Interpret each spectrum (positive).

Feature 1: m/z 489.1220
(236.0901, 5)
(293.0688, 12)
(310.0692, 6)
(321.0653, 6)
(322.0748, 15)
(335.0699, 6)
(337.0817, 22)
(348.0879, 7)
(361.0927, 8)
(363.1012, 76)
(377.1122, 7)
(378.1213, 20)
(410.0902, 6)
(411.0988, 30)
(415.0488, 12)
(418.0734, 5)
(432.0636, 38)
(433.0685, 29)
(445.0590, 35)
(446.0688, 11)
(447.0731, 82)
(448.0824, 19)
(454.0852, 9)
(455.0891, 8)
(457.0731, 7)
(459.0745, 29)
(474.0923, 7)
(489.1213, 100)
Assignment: Likely formula C27H22Cl2N4O ([M+H]+, ion C27H23Cl2N4O+). RT 13.8 min.

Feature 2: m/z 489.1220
(193.0429, 2)
(293.0720, 2)
(294.0778, 2)
(305.0673, 2)
(306.0796, 2)
(310.0733, 4) C17H13ClN3O+
(320.0789, 4)
(335.0715, 1)
(347.1071, 3)
(348.1248, 2)
(361.0829, 24) C20H14ClN4O+
(362.0814, 3)
(363.0808, 28)
(383.1022, 4)
(411.0959, 8)
(420.0637, 7) C23H16Cl2N3O+
(429.0654, 5) C24H15Cl2N4+
(430.0500, 9) C24H14Cl2N3O+
(431.0606, 3)
(432.0594, 1)
(445.0599, 24) C24H15Cl2N4O+
(446.0717, 5)
(447.0752, 83) C24H17Cl2N4O+
(448.0789, 3)
(457.0843, 2)
(459.0753, 1)
(474.0808, 17)
(489.1217, 100) C27H23Cl2N4O+ (precursor)
Assignment: Likely formula C27H22Cl2N4O ([M+H]+, ion C27H23Cl2N4O+). This scan alone may not settle the call. RT 13.3 min.

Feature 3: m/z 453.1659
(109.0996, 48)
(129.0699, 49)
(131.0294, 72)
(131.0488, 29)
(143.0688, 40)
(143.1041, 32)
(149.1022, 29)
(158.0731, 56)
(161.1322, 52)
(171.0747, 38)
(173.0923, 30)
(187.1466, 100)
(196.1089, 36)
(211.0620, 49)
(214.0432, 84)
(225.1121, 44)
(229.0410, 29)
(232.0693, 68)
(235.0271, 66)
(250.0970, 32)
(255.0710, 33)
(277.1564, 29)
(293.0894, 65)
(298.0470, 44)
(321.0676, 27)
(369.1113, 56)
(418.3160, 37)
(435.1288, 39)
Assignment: By mass alone: 161.1322 C12H17+, 129.0699 C10H9+. RT 14.9 min.

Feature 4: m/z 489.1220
(310.0712, 4)
(321.0726, 3)
(335.0692, 2)
(336.0746, 1)
(337.0800, 4)
(347.0999, 2)
(361.0833, 22) C20H14ClN4O+
(362.0886, 3)
(363.0848, 21)
(378.1221, 2)
(396.0873, 2)
(410.0918, 2)
(411.0991, 8) C24H16ClN4O+
(420.0652, 6) C23H16Cl2N3O+
(421.0514, 2)
(429.0641, 7) C24H15Cl2N4+
(430.0466, 6)
(431.0596, 5)
(432.0655, 5) C24H16Cl2N3O+
(433.0763, 2)
(445.0593, 29) C24H15Cl2N4O+
(446.0686, 9)
(447.0745, 93) C24H17Cl2N4O+
(448.0805, 3)
(457.0860, 1)
(459.0754, 5) C25H17Cl2N4O+
(474.0821, 14)
(489.1212, 100) C27H23Cl2N4O+ (precursor)
Assignment: Likely formula C27H22Cl2N4O ([M+H]+, ion C27H23Cl2N4O+). This scan alone may not settle the call. RT 13.4 min.

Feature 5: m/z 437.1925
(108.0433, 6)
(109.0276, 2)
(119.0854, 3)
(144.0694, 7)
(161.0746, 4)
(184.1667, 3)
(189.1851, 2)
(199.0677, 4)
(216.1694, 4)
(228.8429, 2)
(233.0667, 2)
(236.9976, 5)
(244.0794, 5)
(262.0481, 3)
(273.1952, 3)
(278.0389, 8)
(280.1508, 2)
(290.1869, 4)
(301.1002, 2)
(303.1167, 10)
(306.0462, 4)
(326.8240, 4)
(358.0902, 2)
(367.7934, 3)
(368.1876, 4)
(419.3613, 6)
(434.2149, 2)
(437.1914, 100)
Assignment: By mass alone: 119.0854 C9H11+, 109.0276 C6H5O2+. RT 13.4 min.

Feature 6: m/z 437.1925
(108.0445, 16)
(120.0405, 5)
(134.0563, 7)
(157.0950, 5)
(159.0636, 12) C7H11O4+
(165.0550, 8)
(168.0681, 11)
(169.0450, 5)
(195.0242, 4)
(222.0459, 4)
(227.0358, 4)
(231.0939, 6)
(254.9281, 4)
(259.0661, 6)
(259.0889, 11)
(267.0543, 4)
(281.0490, 7)
(284.0417, 4)
(292.1221, 4)
(303.0671, 4)
(303.1188, 74) C15H20NaO5+
(319.1848, 4)
(331.1350, 5)
(337.2021, 18)
(375.3366, 9)
(409.0525, 10)
(410.0446, 5)
(437.1906, 100) C24H30NaO6+ (precursor)
Assignment: Ion formula probably C24H30NaO6+. This scan alone may not settle the call. RT 14.8 min.

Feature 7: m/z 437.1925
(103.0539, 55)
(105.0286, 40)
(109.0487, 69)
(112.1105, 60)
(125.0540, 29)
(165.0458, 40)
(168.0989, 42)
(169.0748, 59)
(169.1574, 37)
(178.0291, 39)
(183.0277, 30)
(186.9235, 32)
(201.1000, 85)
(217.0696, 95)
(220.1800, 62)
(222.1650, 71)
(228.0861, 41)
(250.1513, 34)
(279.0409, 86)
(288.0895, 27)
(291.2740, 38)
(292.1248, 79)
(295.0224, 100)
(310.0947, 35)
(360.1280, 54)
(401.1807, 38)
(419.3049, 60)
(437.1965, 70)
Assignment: By mass alone: 109.0487 C3H9O4+, 103.0539 C8H7+. RT 13.2 min.

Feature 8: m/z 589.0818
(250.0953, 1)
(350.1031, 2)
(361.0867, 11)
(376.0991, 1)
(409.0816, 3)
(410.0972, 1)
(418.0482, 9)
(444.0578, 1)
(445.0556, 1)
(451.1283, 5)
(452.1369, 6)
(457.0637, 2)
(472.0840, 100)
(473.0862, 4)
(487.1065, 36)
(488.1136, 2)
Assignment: Ranked ion formulas (unconfirmed): C18H27N2O16P2+, score 0.53. If right, neutral C18H26N2O16P2, [M+H]+. If C18H27N2O16P2+: main product ions: 452.1369 C17H26NO13+, 418.0482 C8H22NO14P2+, 361.0867 C13H17N2O10+. RT 15.1 min.

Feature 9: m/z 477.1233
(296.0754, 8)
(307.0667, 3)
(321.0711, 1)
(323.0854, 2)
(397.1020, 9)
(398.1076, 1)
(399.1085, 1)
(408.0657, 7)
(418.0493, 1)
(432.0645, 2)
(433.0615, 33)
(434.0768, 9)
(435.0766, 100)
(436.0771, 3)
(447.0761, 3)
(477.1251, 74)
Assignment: Ranked ion formulas (unconfirmed): C16H27N2NaO11P+, score 0.11. Mass differences fit C3H6 to 435.0766. RT 14.0 min.

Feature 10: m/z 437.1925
(100.1141, 4)
(111.1146, 4)
(118.0664, 3)
(122.0683, 5)
(125.0190, 3)
(133.0607, 10)
(138.0614, 4)
(147.1130, 3)
(150.1745, 3)
(154.0618, 4)
(157.0650, 7) C11H9O+
(169.0458, 18) C6H10NaO4+
(179.1168, 6)
(192.0265, 3)
(195.1146, 6)
(197.0462, 7)
(229.0793, 5)
(232.0640, 3)
(259.0955, 19) C15H15O4+
(260.0029, 9)
(291.1926, 3)
(303.1190, 84) C15H20NaO5+
(311.0491, 6)
(319.1857, 6)
(337.2009, 7)
(376.1937, 5)
(409.0486, 21)
(437.1913, 100) C24H30NaO6+ (precursor)
Assignment: Ion formula probably C24H30NaO6+. RT 14.8 min.
Structure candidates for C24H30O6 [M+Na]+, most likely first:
CCc1ccc(C2OC3COC(c4ccc(CC)cc4)OC3C(C(O)CO)O2)cc1, p=0.06
Dimethyldibenzylidene sorbitol, Cc1ccc(C2OC3COC(c4ccc(C)c(C)c4)OC3C(C(O)CO)O2)cc1C, p=0.05
none of these, p=0.89

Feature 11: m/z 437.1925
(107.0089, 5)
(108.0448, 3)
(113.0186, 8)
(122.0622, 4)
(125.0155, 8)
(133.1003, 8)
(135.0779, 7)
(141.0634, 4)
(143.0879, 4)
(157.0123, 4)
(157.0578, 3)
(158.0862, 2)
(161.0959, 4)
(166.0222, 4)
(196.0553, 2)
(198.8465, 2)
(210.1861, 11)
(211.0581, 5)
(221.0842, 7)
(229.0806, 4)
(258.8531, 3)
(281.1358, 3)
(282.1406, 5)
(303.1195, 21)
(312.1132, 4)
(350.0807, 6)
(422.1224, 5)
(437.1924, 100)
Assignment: Ion formula probably C24H30NaO6+. RT 14.5 min.

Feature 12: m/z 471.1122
(345.0905, 72)
(346.0916, 2)
(430.0852, 2)
(441.0648, 5) C25H15Cl2N4+
(455.0826, 2)
(456.0890, 100) C26H18Cl2N4+•
(457.0916, 3)
(471.1120, 25) C27H21Cl2N4+ (precursor)
Assignment: [M+H]+ of C27H20Cl2N4; a weak lead is 1,5-bis(4-chlorophenyl)-2,2-dimethylimidazo[4,5-b]phenazine, CC1(C)N=c2cc3c(cc2N1c1ccc(Cl)cc1)=Nc1ccccc1N3c1ccc(Cl)cc1 or something close to it. RT 13.4 min.
Structure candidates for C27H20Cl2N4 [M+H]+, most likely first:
1,5-bis(4-chlorophenyl)-2,2-dimethylimidazo[4,5-b]phenazine, CC1(C)N=c2cc3c(cc2N1c1ccc(Cl)cc1)=Nc1ccccc1N3c1ccc(Cl)cc1, p=0.36
none of these, p=0.64

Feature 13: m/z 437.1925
(108.0430, 3)
(119.0854, 2)
(123.0017, 5)
(126.0320, 2)
(136.0427, 4)
(137.0256, 6)
(141.0124, 3)
(144.0779, 5)
(159.0771, 6) C9H12NaO+
(168.0641, 4)
(169.0441, 21)
(185.0312, 4)
(201.0996, 2)
(207.8198, 3)
(218.0064, 4)
(219.0880, 3)
(229.0798, 5)
(229.8434, 3)
(237.0024, 6)
(240.0602, 9)
(259.0916, 4)
(303.1194, 52) C15H20NaO5+
(306.0865, 2)
(324.8277, 8)
(353.0319, 2)
(353.0669, 3)
(419.2748, 3)
(437.1920, 100) C24H30NaO6+ (precursor)
Assignment: Ion formula probably C24H30NaO6+. This scan alone may not settle the call. RT 14.6 min.
Structure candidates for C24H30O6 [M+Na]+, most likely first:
Eplerenone, COC(=O)C1CC2=CC(=O)CCC2(C)C23OC2CC2(C)C(CCC24CCC(=O)O4)C13, p=0.17
CCc1ccc(C2OC3COC(c4ccc(CC)cc4)OC3C(C(O)CO)O2)cc1, p=0.03
Dimethyldibenzylidene sorbitol, Cc1ccc(C2OC3COC(c4ccc(C)c(C)c4)OC3C(C(O)CO)O2)cc1C, p=0.03
none of these, p=0.77

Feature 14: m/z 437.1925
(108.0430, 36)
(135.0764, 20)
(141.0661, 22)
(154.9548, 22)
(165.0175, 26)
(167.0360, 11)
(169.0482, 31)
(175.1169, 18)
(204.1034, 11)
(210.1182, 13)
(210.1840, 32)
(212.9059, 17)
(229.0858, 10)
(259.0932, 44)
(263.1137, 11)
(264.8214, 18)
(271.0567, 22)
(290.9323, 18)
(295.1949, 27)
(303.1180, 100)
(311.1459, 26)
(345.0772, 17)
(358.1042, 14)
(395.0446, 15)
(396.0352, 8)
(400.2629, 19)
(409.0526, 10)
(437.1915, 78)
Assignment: Ion formula probably C24H30NaO6+. RT 14.9 min.

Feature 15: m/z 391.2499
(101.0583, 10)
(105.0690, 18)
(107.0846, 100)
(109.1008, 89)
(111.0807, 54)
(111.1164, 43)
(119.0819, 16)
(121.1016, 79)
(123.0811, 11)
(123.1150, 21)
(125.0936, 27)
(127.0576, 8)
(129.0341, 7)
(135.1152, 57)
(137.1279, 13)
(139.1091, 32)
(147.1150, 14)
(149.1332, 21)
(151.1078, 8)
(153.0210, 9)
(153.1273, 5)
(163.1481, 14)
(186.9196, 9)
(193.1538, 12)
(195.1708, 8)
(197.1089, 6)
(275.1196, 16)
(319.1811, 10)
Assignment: By mass alone: 153.1273 C10H17O+, 111.1164 C8H15+, 109.1008 C8H13+, 107.0846 C8H11+, 105.0690 C8H9+. RT 15.1 min.

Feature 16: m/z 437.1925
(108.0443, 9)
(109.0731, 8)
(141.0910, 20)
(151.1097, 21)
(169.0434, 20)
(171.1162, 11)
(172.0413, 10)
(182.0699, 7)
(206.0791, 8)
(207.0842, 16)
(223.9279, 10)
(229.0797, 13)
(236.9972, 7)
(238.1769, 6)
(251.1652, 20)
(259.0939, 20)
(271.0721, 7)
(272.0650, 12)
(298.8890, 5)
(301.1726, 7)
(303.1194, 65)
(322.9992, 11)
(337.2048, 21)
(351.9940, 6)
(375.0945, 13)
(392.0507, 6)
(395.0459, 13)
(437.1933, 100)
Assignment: Ion formula probably C24H30NaO6+. This scan alone may not settle the call. RT 15.0 min.

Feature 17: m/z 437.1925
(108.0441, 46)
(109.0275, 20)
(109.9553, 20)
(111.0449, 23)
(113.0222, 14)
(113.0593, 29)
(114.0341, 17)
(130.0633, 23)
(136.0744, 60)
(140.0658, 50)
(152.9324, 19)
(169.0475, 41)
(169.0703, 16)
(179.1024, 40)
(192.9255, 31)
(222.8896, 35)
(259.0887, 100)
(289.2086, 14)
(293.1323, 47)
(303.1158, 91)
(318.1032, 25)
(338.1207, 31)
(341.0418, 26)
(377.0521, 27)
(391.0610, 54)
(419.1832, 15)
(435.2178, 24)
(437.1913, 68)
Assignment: Ion formula probably C24H30NaO6+. This scan alone may not settle the call. RT 15.1 min.

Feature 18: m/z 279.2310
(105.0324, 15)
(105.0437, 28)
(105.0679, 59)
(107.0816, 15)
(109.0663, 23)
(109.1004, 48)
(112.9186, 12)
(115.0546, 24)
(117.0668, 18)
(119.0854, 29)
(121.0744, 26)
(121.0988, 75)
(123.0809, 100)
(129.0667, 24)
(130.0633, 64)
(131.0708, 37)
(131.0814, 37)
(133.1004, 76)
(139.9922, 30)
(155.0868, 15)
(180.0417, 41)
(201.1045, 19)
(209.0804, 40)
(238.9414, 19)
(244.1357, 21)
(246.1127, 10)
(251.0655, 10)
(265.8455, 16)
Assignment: Composition C18H31O2+; not identified further. Much of the strong signal is not assigned to this ion. RT 13.2 min.

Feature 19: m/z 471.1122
(345.0893, 76) C20H14ClN4+
(346.0914, 1)
(430.0840, 1)
(441.0648, 5) C25H15Cl2N4+
(455.0820, 2)
(456.0895, 100) C26H18Cl2N4+•
(457.0919, 3)
(471.1115, 21) C27H21Cl2N4+ (precursor)
Assignment: [M+H]+ of C27H20Cl2N4; a weak lead is 1,5-bis(4-chlorophenyl)-2,2-dimethylimidazo[4,5-b]phenazine, CC1(C)N=c2cc3c(cc2N1c1ccc(Cl)cc1)=Nc1ccccc1N3c1ccc(Cl)cc1 or something close to it. RT 13.5 min.
Structure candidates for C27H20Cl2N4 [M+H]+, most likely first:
1,5-bis(4-chlorophenyl)-2,2-dimethylimidazo[4,5-b]phenazine, CC1(C)N=c2cc3c(cc2N1c1ccc(Cl)cc1)=Nc1ccccc1N3c1ccc(Cl)cc1, p=0.36
none of these, p=0.64

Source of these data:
Species named by the depositors: Environmental
Instrument: Agilent 6545 LC/Q-TOF
Treatment: Clofazimine
Medium: GAM medium
Data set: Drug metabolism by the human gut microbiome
Keywords: Human microbiome, drug metabolism
